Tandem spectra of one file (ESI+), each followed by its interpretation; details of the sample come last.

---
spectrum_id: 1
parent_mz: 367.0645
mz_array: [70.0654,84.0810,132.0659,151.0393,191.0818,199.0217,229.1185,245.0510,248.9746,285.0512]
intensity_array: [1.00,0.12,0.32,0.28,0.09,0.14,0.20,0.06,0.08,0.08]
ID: Small ions: 132.0659 C5H10NO3+, 84.0810 C5H10N+, 70.0654 C4H8N+. Formula: undetermined. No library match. Energy setting: 40.

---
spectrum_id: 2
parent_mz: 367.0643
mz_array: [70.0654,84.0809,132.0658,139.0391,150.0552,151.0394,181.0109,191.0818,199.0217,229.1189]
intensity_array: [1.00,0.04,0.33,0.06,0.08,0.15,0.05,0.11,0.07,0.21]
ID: Small ions: 139.0391 C7H7O3+, 132.0658 C5H10NO3+, 70.0654 C4H8N+. Tentative formulas, best first: C12H19N2O7S2+ (score 0.10, explains 97%). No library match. Energy setting: 40.

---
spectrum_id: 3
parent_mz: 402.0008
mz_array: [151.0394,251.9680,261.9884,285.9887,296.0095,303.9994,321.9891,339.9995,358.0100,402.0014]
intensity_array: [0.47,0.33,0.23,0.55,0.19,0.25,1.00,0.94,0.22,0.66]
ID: Likely metal adduct ion. Energy setting: 20.

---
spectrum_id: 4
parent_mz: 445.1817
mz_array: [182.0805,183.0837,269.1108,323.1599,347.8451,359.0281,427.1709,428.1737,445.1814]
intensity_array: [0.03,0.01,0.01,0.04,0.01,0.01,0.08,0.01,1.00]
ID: Precursor loses H2O to 427.1709. Formula: undetermined. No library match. Energy setting: 20.

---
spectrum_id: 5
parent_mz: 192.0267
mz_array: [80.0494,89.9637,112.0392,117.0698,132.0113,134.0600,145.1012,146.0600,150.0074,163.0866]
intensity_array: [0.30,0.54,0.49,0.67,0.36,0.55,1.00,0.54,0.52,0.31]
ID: Small ions: 112.0392 C5H6NO2+, 80.0494 C5H6N+. Formula: undetermined. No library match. Energy setting: 25.

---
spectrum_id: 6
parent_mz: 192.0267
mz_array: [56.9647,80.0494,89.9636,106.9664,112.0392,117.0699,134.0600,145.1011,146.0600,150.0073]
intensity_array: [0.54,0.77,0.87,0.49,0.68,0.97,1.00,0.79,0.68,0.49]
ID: Small ions: 112.0392 C5H6NO2+, 80.0494 C5H6N+. Formula: undetermined. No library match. Energy setting: 30.

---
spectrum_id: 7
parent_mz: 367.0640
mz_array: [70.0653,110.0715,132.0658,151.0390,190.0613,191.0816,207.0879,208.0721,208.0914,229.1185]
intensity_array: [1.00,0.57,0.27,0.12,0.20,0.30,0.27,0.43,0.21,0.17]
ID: Small ions: 132.0658 C5H10NO3+, 110.0715 C5H8N3+, 70.0653 C4H8N+. Formula: undetermined. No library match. Energy setting: 40.

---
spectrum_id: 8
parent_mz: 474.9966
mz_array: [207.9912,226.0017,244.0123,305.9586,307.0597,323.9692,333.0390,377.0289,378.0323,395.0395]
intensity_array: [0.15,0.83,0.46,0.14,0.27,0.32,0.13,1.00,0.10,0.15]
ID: Precursor loses SO3 to 395.0395. Tentative formulas, best first: C12H15N2O14S2+ (score 0.21, explains 92%). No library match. Energy setting: 25.

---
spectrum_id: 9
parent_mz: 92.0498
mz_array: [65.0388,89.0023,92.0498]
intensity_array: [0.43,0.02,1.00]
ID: Ion formula probably C6H6N+. Another ion of the same compound would help confirm this. Energy setting: 10.
Peak formulas, by exact mass: m/z 65.0388 C5H5+ (HCN lost); m/z 92.0498 C6H6N+ precursor

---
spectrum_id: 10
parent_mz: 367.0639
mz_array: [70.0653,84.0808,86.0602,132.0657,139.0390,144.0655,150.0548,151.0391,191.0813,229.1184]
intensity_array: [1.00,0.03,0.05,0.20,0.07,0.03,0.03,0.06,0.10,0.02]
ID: Small ions: 139.0390 C7H7O3+, 132.0657 C5H10NO3+, 70.0653 C4H8N+. Formula: undetermined. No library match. Energy setting: 50.

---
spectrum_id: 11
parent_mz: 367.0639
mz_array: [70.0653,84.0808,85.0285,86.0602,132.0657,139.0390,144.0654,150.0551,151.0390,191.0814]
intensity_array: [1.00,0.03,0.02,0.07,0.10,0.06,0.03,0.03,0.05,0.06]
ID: Small ions: 139.0390 C7H7O3+, 132.0657 C5H10NO3+, 86.0602 C4H8NO+, 70.0653 C4H8N+. Formula: undetermined. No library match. Energy setting: 60.

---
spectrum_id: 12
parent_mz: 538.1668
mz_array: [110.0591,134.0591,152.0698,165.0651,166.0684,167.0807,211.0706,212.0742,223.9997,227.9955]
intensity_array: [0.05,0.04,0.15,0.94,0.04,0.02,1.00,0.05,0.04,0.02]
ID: Formula: undetermined. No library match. Energy setting: 50.

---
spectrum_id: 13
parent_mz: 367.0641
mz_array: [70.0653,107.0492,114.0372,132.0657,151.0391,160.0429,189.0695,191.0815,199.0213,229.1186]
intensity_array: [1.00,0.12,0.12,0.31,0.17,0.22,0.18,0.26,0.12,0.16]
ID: Small ions: 132.0657 C5H10NO3+, 107.0492 C7H7O+, 70.0653 C4H8N+. Tentative formulas, best first: C12H19N2O7S2+ (score 0.11, explains 96%). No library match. Energy setting: 40.

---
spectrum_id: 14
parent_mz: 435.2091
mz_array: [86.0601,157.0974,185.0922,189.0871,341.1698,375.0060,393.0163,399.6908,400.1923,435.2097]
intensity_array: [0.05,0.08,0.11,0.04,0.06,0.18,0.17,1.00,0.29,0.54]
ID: Small ions: 157.0974 C7H13N2O2+, 86.0601 C4H8NO+. Formula: undetermined. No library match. Energy setting: 20.

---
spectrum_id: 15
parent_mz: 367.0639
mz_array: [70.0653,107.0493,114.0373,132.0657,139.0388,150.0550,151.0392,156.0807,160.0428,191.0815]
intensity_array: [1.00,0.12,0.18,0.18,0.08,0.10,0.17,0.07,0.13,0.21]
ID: Small ions: 156.0807 C11H10N+, 139.0388 C7H7O3+, 132.0657 C5H10NO3+, 107.0493 C7H7O+, 70.0653 C4H8N+. Tentative formulas, best first: C12H19N2O7S2+ (score 0.16, explains 97%). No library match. Energy setting: 50.

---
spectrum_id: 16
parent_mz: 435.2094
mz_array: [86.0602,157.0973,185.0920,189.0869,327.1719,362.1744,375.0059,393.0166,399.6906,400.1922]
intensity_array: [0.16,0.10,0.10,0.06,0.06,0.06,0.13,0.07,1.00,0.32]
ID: Small ions: 157.0973 C7H13N2O2+, 86.0602 C4H8NO+. Formula: undetermined. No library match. Energy setting: 25.

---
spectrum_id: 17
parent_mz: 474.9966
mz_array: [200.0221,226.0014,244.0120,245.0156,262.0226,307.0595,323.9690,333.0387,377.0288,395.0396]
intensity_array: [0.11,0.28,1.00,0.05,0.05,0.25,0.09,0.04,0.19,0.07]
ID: Tentative formulas, best first: C12H15N2O14S2+ (score 0.20, explains 93%). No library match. Energy setting: 30.

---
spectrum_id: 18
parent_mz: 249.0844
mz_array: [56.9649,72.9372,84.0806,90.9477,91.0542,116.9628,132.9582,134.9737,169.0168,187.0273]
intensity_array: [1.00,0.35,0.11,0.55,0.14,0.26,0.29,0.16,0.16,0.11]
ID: Small ions: 91.0542 C7H7+, 84.0806 C5H10N+. Formula: undetermined. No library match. Energy setting: 60.

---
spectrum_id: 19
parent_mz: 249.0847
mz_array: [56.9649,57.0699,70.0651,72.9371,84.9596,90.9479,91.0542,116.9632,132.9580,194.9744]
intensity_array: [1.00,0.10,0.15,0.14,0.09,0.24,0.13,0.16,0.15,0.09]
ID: Small ions: 91.0542 C7H7+, 70.0651 C4H8N+, 57.0699 C4H9+. Formula: undetermined. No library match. Energy setting: 60.

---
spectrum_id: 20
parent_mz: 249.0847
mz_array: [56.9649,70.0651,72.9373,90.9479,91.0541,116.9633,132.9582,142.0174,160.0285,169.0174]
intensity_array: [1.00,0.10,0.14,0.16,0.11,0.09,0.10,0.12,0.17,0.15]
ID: Small ions: 91.0541 C7H7+, 70.0651 C4H8N+. Formula: undetermined. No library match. Energy setting: 60.

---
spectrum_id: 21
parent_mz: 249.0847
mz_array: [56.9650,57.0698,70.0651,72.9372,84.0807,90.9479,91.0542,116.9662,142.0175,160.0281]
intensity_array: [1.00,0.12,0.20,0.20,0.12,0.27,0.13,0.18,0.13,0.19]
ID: Small ions: 91.0542 C7H7+, 84.0807 C5H10N+, 70.0651 C4H8N+, 57.0698 C4H9+. Formula: undetermined. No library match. Energy setting: 60.

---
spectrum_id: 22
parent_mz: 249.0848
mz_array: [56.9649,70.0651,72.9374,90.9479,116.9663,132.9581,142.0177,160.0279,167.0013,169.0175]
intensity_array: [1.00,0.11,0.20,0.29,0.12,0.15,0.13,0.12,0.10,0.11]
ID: Small ions: 70.0651 C4H8N+. Formula: undetermined. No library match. Energy setting: 60.

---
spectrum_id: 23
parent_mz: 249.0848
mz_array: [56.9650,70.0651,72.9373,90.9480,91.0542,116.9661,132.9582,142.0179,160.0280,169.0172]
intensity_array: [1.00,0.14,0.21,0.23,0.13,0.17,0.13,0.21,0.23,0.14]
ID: Small ions: 91.0542 C7H7+, 70.0651 C4H8N+. Formula: undetermined. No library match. Energy setting: 60.

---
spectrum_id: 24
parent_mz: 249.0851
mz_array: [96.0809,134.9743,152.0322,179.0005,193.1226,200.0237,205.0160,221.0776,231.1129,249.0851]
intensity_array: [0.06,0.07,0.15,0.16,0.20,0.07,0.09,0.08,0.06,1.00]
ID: Small ions: 96.0809 C6H10N+. Formula: undetermined. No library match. Energy setting: 30.

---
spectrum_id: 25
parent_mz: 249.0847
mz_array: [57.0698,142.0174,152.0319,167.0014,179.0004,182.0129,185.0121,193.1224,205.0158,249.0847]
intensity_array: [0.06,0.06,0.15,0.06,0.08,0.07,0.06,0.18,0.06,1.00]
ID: Small ions: 57.0698 C4H9+. Formula: undetermined. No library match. Energy setting: 30.

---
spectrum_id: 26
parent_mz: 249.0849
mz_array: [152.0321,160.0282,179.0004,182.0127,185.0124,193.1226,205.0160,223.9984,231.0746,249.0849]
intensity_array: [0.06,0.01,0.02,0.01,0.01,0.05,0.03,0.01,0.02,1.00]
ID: Precursor loses H2O to 231.0746. Formula: undetermined. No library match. Energy setting: 25.

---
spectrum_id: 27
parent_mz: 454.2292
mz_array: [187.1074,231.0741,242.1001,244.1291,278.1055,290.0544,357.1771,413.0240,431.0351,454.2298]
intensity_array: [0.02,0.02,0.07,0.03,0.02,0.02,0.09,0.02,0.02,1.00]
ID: Formula: undetermined. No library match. Energy setting: 20.

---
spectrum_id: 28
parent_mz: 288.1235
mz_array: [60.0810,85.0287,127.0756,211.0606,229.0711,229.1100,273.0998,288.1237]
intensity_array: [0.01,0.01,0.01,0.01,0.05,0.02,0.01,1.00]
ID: Ion formula C16H18NO4+; adduct and structure open. This scan alone may not settle the call. Energy setting: 20.
Peak formulas, by exact mass: m/z 60.0810 C3H10N+; m/z 85.0287 C4H5O2+; m/z 127.0756 C7H11O2+ (C9H7NO2 lost); m/z 229.1100 C14H15NO2+•; m/z 273.0998 C15H15NO4+•; m/z 288.1237 C16H18NO4+ precursor

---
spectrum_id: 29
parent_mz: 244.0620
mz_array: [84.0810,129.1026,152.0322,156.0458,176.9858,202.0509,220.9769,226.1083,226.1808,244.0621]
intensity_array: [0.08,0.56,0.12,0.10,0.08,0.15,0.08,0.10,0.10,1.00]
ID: Ion formula probably C8H15NNaO4S+. The call may need more than this one scan. Energy setting: 25.

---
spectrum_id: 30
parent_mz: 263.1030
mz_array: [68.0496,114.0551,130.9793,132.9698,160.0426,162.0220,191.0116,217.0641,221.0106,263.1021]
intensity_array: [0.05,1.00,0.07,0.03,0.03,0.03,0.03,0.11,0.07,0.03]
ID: Likely formula C13H14N2O4 ([M+H]+, ion C13H15N2O4+). Energy setting: 25.
Peak formulas, by exact mass: m/z 68.0496 C4H6N+ (C9H9NO4 lost); m/z 114.0551 C5H8NO2+ (C8H7NO2 lost); m/z 263.1021 C13H15N2O4+ precursor

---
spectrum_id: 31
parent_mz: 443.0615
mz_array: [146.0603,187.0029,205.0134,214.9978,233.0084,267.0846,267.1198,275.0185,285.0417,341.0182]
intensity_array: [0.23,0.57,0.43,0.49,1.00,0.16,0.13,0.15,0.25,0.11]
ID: Ion formula probably C21H15O11+. This scan alone may not settle the call. Energy setting: 25.
Peak formulas, by exact mass: m/z 275.0185 C13H7O7+ (C8H8O4 lost)

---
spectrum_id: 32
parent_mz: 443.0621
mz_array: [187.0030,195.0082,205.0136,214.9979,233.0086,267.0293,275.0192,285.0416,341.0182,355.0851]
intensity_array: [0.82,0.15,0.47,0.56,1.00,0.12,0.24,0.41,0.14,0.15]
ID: Ion formula probably C21H15O11+. This scan alone may not settle the call. Energy setting: 25.
Peak formulas, by exact mass: m/z 275.0192 C13H7O7+ (C8H8O4 lost)

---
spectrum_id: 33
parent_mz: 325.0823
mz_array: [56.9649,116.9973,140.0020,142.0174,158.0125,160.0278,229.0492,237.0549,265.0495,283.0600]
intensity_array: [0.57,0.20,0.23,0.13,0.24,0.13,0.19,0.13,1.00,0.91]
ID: Probably not a sample metabolite as such: calcium adduct ion, CaC11H17N4O5+. Energy setting: 60.

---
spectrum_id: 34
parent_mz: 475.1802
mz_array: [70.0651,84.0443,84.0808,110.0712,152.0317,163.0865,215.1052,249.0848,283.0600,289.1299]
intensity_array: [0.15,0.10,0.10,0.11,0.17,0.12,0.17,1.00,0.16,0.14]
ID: Ion formula C20H28N4NaO8+; adduct and structure open. This scan alone may not settle the call. Energy setting: 60.
Peak formulas, by exact mass: m/z 70.0651 C4H8N+; m/z 84.0443 C4H6NO+; m/z 84.0808 C5H10N+; m/z 110.0712 C5H8N3+; m/z 152.0317 C5H7NNaO3+; m/z 163.0865 C9H11N2O+; m/z 215.1052 C12H16NaO2+; m/z 249.0848 C10H14N2NaO4+; m/z 289.1299 C14H17N4O3+ (C6H11NaO5 lost)

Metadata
Source given for the study: Homo sapiens
Title: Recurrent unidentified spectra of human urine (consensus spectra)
